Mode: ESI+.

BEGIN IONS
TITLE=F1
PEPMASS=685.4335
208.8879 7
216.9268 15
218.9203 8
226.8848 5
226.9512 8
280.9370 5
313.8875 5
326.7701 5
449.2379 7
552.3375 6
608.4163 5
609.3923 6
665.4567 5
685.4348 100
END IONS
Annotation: The ion is C42H63NaO4P+. This ion alone may not settle the call. It comes off at 12.5 min.

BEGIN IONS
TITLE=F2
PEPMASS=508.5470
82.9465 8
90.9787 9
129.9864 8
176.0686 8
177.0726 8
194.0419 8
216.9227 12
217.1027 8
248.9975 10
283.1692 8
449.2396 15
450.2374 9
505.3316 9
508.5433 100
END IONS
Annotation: Ion formula probably C34H70NO+. This scan alone may not settle the call. It comes off at 12.8 min.

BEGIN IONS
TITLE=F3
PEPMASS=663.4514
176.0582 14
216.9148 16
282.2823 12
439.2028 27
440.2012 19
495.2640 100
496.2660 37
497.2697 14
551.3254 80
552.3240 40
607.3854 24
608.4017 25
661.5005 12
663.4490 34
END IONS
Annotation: [M+H]+ of C42H63O4P; best candidate, uncertain: Tris(2,4-di-tert-butylphenyl)phosphate, CC(C)(C)c1ccc(OP(=O)(Oc2ccc(C(C)(C)C)cc2C(C)(C)C)Oc2ccc(C(C)(C)C)cc2C(C)(C)C)c(C(C)(C)C)c1. It comes off at 12.6 min.

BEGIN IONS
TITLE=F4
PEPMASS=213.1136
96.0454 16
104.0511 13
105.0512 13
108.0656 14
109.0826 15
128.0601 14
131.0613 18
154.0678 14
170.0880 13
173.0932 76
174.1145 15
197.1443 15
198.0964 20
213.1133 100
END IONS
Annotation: Ion formula probably C12H13N4+. This spectrum alone may not be enough to confirm it. It comes off at 13.3 min.

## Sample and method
Source: Homo sapiens
Mass spectrometer: maXis
Preparation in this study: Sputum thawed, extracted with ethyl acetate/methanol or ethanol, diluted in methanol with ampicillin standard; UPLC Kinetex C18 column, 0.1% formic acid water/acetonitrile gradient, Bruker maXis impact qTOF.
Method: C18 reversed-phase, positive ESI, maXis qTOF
Material: sputum
Title: Cross Sectional CF Sputum Samples
